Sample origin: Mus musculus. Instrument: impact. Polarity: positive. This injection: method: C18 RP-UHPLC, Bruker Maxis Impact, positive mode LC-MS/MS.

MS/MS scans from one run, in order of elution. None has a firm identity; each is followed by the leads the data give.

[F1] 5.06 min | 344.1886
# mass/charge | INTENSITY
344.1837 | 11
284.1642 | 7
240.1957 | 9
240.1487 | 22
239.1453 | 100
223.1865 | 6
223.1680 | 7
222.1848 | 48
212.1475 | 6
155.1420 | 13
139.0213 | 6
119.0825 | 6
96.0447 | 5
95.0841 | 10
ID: Best ion formula, uncertain: C17H30NO4S+. Estimated probability 0.57.
Assigned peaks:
344.1837 = C17H30NO4S+ (precursor)
239.1453 = C14H23OS+
223.1680 = C14H23O2+
222.1848 = C14H24NO+
155.1420 = C10H19O+
139.0213 = C7H7OS+
96.0447 = C5H6NO+
95.0841 = C7H11+

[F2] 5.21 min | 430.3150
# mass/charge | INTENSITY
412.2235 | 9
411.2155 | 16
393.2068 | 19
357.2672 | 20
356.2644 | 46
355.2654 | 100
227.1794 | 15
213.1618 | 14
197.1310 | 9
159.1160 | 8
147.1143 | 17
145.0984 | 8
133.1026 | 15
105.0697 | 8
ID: The ion is C23H44NO6+. A better scan would help confirm this. Much of the strong signal is not assigned to this ion.

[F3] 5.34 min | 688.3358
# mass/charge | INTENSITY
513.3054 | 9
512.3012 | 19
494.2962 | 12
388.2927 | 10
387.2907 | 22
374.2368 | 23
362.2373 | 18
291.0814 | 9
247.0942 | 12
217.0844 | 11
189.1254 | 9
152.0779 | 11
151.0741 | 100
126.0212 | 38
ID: Best ion formula, uncertain: C33H54NO12S+. Estimated probability 0.67.
Assigned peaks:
512.3012 = C27H46NO6S+
387.2907 = C22H43O3S+
291.0814 = C19H15OS+
247.0942 = C14H15O4+
217.0844 = C13H13O3+
189.1254 = C13H17O+
151.0741 = C9H11O2+
126.0212 = C2H8NO3S+
Possible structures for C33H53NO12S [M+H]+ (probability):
Cc1c(OC2OC(C(=O)O)C(O)C(O)C2O)cc2c(c1C)OC(C)(CCCC(C)CCCC(C)CCC(=O)NCCS(=O)(=O)O)CC2 (in silico) (11%)
other (89%)

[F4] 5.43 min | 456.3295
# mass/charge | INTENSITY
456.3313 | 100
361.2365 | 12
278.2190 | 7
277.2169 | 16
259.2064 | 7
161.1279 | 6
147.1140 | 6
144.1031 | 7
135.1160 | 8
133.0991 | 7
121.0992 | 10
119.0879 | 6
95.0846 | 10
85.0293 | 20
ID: Best ion formula, uncertain: C25H46NO6+. A better scan would help confirm this.

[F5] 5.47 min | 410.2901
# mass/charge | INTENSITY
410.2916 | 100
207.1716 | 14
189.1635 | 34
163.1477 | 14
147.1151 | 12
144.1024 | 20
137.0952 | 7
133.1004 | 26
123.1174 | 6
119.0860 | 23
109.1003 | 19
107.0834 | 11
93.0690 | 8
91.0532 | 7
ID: Low-mass fragments fit 163.1477 C12H19+, 147.1151 C11H15+, 137.0952 C9H13O+, 133.1004 C10H13+, 109.1003 C8H13+, 93.0690 C7H9+, 91.0532 C7H7+. Often a marker: 91.0532 (benzyl or tropylium); isomers are possible. No confident formula. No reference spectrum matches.

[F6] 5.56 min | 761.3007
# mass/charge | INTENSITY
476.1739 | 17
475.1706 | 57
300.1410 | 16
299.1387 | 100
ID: Tentatively Bilirubin glucuronide, C=CC1=C(C)C(=Cc2[nH]c(Cc3[nH]c(C=C4NC(=O)C(C)=C4C=C)c(C)c3CCC(=O)O)c(CCC(=O)OC3OC(C(=O)O)C(O)C(O)C3O)c2C)NC1=O or a related isomer (C39H44N4O12, [M+H]+). Estimated probability 0.53.
Assigned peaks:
299.1387 = C20H17N3+•
Possible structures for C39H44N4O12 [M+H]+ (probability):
Bilirubin glucuronide, C=CC1=C(C)C(=Cc2[nH]c(Cc3[nH]c(C=C4NC(=O)C(C)=C4C=C)c(C)c3CCC(=O)O)c(CCC(=O)OC3OC(C(=O)O)C(O)C(O)C3O)c2C)NC1=O (23%)
mono(glucosyluronic acid)bilirubin, C=CC1=C(C)C(=Cc2[nH]c(Cc3[nH]c(C=C4NC(=O)C(C)=C4C=C)c(C)c3CCC(=O)OC3OC(C(=O)O)C(O)C(O)C3O)c(CCC(=O)O)c2C)NC1=O (21%)
C=CC1=C(C)C(=Cc2[nH]c(Cc3[nH]c(C=C4NC(=O)C(C)=C4C=C)c(C)c3CCC(=O)O)c(CCC(=O)OC3C(O)C(O)OC(C(=O)O)C3O)c2C)NC1=O (3%)
C=CC1=C(C)C(=Cc2[nH]c(Cc3[nH]c(C=C4NC(=O)C(C)=C4C=C)c(C)c3CCC(=O)O)c(CCC(=O)OC3C(O)OC(C(=O)O)C(O)C3O)c2C)NC1=O (3%)
other (50%)

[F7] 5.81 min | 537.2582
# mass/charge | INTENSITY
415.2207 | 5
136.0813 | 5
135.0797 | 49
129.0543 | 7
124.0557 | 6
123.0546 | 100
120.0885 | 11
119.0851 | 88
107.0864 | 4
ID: Low-mass fragments fit 135.0797 C9H11O+, 129.0543 C6H9O3+, 123.0546 C6H7N2O+, 119.0851 C9H11+. No confident formula. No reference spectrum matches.

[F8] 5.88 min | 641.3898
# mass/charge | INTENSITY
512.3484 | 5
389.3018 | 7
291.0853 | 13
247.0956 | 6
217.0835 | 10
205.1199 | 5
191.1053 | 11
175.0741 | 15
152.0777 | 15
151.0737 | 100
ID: C34H57O11+; most likely C34H56O11 as [M+H]+. No structure assigned. Estimated probability 0.82.
Assigned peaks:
389.3018 = C25H41O3+
291.0853 = C15H15O6+
247.0956 = C14H15O4+
217.0835 = C13H13O3+
205.1199 = C13H17O2+
191.1053 = C12H15O2+
175.0741 = C11H11O2+
151.0737 = C9H11O2+

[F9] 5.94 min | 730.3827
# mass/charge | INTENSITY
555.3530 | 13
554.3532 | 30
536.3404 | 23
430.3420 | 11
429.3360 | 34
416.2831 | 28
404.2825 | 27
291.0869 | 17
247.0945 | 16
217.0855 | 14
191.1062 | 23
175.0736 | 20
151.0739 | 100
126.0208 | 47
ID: Best ion formula, uncertain: C36H60NO12S+. A better scan would help confirm this. Estimated probability 0.70.
Assigned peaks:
555.3530 = C27H55O9S+
536.3404 = C26H50NO10+
429.3360 = C25H49O3S+
291.0869 = C12H19O6S+
247.0945 = C14H15O4+
217.0855 = C13H13O3+
191.1062 = C12H15O2+
175.0736 = C11H11O2+
151.0739 = C9H11O2+
126.0208 = C2H8NO3S+
Possible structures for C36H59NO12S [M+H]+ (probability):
Cc1c(OC2OC(C(=O)O)C(O)C(O)C2O)cc2c(c1C)OC(C)(CCCC(C)CCCC(C)CCCC(C)C(=O)NCCS(=O)(=O)O)CC2 (in silico) (10%)
other (90%)

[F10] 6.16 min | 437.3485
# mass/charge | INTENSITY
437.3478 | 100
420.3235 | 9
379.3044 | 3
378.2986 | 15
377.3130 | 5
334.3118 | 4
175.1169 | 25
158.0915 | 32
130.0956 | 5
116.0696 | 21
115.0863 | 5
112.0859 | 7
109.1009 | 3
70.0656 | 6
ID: Tentatively the lipid FA 18:2 amide of arginine (C24H44N4O3, [M+H]+). Estimated probability 0.50.
Assigned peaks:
437.3478 = C24H45N4O3+ (precursor)
378.2986 = C23H40NO3+ loss of CH5N3
377.3130 = C23H41N2O2+ loss of CH4N2O
175.1169 = C6H15N4O2+
158.0915 = C6H12N3O2+
116.0696 = C5H10NO2+
115.0863 = C5H11N2O+
112.0859 = C5H10N3+
109.1009 = C8H13+
70.0656 = C4H8N+

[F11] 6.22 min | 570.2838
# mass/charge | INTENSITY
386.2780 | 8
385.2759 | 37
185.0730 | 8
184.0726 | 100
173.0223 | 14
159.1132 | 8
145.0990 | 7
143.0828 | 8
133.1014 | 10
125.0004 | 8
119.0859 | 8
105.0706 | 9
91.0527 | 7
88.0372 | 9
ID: Likely the lipid LPS 22:6 (C28H44NO9P, [M+H]+). Estimated probability 0.80.
Assigned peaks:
184.0726 = C5H15NO4P+
91.0527 = C7H7+

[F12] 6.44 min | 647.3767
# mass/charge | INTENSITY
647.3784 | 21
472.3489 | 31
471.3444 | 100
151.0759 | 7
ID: C34H56NaO10+; most likely C34H56O10 as [M+Na]+. No structure assigned. Estimated probability 0.87.
Assigned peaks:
647.3784 = C34H56NaO10+ (precursor)
471.3444 = C30H47O4+

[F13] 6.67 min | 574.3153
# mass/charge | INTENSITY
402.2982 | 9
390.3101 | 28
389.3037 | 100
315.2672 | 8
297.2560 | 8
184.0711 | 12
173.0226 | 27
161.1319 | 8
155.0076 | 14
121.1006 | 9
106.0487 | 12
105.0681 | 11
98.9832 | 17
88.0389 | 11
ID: Tentatively the lipid LPS 22:4 (C28H48NO9P, [M+H]+). Estimated probability 0.58.
Assigned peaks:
402.2982 = C25H40NO3+
389.3037 = C25H41O3+
315.2672 = C22H35O+
297.2560 = C22H33+
184.0711 = C9H12O4+•
161.1319 = C12H17+
121.1006 = C9H13+
106.0487 = C3H8NO3+
98.9832 = H4O4P+
88.0389 = C3H6NO2+

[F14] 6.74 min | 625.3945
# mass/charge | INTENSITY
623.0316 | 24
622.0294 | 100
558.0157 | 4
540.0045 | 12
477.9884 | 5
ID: Best ion formula, uncertain: C34H57O10+. This spectrum alone may not be enough to confirm it. Much of the strong signal is not assigned to this ion.

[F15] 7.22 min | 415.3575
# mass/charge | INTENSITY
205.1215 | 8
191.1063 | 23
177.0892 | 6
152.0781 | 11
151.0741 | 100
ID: C28H47O2+; most likely C28H46O2 as [M+H]+. No structure assigned. Estimated probability 0.70.
Assigned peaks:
205.1215 = C13H17O2+
191.1063 = C12H15O2+
177.0892 = C11H13O2+
151.0741 = C9H11O2+
Possible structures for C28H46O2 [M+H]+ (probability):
CC(C)=CCCC(C)CCCC(C)CCCC1(C)CCc2cc(O)c(C)c(C)c2O1 (21%)
CC(C)=CCCC(C)CCCC(C)CCCC1(C)CCc2c(C)c(O)cc(C)c2O1 (13%)
other (66%)

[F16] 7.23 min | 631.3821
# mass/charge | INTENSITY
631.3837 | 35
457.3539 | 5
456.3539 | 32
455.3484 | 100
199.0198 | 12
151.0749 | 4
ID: C34H56NaO9+; most likely C34H56O9 as [M+Na]+. No structure assigned. Estimated probability 0.85.
Assigned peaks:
631.3837 = C34H56NaO9+ (precursor)
199.0198 = C6H8NaO6+
151.0749 = C9H11O2+

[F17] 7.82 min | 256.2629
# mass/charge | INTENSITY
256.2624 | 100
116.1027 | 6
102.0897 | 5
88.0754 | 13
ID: C16H34NO+; most likely C16H33NO as [M+H]+. No structure assigned. A better scan would help confirm this. Estimated probability 0.86.
Assigned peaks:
256.2624 = C16H34NO+ (precursor)
88.0754 = C4H10NO+
Possible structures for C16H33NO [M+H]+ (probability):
Palmitamide, CCCCCCCCCCCCCCCC(N)=O (12%)
N,N-dimethyltetradecanamide, CCCCCCCCCCCCCC(=O)N(C)C (9%)
N-methylpentadecanamide, CCCCCCCCCCCCCCC(=O)NC (5%)
N-ethyltetradecanamide, CCCCCCCCCCCCCC(=O)NCC (3%)
other (71%)

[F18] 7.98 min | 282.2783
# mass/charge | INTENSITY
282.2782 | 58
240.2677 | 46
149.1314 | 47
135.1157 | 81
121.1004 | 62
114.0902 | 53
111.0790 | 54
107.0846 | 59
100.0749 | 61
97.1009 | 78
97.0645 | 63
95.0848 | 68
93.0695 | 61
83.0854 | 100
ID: Tentatively the lipid FA 18:1 amide (C18H35NO, [M+H]+). Estimated probability 0.51.
Assigned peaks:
282.2782 = C18H36NO+ (precursor)
240.2677 = C16H34N+ loss of C2H2O
149.1314 = C11H17+
135.1157 = C10H15+
121.1004 = C9H13+
114.0902 = C6H12NO+
111.0790 = C7H11O+
107.0846 = C8H11+
100.0749 = C5H10NO+
97.1009 = C7H13+
97.0645 = C6H9O+
95.0848 = C7H11+
93.0695 = C7H9+
83.0854 = C6H11+

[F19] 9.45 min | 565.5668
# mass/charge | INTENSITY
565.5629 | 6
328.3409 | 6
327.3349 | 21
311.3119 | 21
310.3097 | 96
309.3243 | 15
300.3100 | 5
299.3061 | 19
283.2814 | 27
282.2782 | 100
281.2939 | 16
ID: Likely N-[2-(hexadecanoylamino)ethyl]octadecanamide, CCCCCCCCCCCCCCCCCC(=O)NCCNC(=O)CCCCCCCCCCCCCCC or a close isomer (C36H72N2O2, [M+H]+). Estimated probability 0.73.
Assigned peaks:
565.5629 = C36H73N2O2+ (precursor)
327.3349 = C20H43N2O+
310.3097 = C20H40NO+
309.3243 = C20H41N2+
282.2782 = C18H36NO+
281.2939 = C18H37N2+
Possible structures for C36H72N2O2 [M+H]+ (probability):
N-[2-(hexadecanoylamino)ethyl]octadecanamide, CCCCCCCCCCCCCCCCCC(=O)NCCNC(=O)CCCCCCCCCCCCCCC (73%)
other (27%)

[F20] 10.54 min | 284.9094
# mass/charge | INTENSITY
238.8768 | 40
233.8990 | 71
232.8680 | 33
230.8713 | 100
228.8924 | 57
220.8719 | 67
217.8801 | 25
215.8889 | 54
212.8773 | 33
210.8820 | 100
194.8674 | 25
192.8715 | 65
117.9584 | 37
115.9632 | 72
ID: Reads as inorganic or metal-containing ion. Estimated probability 0.80.

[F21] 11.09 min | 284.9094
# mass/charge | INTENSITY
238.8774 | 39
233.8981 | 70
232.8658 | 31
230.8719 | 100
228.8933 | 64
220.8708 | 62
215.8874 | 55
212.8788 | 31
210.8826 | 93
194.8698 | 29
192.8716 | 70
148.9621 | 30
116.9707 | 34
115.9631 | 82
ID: Reads as inorganic or metal-containing ion. Estimated probability 0.80.

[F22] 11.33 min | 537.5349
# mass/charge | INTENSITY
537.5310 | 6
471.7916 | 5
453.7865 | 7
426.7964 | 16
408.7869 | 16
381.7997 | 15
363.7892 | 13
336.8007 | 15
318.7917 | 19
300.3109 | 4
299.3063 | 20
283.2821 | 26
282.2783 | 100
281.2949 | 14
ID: Tentatively N-[2-(hexadecanoylamino)ethyl]hexadecanamide, CCCCCCCCCCCCCCCC(=O)NCCNC(=O)CCCCCCCCCCCCCCC or a related isomer (C34H68N2O2, [M+H]+).

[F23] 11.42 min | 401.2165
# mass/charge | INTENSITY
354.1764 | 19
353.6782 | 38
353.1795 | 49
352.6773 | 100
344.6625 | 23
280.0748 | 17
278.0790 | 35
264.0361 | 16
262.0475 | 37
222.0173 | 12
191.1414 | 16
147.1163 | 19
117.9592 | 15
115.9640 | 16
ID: Reads as metal adduct ion. Estimated probability 0.53.

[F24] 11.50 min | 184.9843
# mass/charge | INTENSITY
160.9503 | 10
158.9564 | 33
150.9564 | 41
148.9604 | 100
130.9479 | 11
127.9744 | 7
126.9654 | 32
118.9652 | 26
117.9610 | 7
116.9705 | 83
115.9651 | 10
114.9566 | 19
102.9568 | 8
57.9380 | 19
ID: Reads as inorganic or metal-containing ion. Estimated probability 0.80.

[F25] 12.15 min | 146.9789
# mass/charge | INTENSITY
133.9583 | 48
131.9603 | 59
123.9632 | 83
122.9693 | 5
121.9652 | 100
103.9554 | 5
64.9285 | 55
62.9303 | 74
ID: Reads as inorganic or metal-containing ion. Estimated probability 0.80.

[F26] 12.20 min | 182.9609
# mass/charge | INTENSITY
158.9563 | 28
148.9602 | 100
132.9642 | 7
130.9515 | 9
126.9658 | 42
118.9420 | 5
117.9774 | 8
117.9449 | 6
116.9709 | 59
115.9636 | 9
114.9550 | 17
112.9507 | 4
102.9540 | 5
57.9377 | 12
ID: Reads as inorganic or metal-containing ion. Estimated probability 0.80.

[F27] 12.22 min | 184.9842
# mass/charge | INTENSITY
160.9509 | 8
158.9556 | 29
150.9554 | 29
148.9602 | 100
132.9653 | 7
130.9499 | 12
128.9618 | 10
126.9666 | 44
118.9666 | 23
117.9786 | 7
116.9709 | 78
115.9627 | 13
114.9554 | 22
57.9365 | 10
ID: Reads as inorganic or metal-containing ion. Estimated probability 0.80.

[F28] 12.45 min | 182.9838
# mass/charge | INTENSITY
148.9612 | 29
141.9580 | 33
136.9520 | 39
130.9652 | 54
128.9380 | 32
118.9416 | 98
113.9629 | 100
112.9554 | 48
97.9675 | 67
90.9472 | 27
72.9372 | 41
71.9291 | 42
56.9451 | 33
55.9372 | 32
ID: Reads as inorganic or metal-containing ion. Estimated probability 0.80.
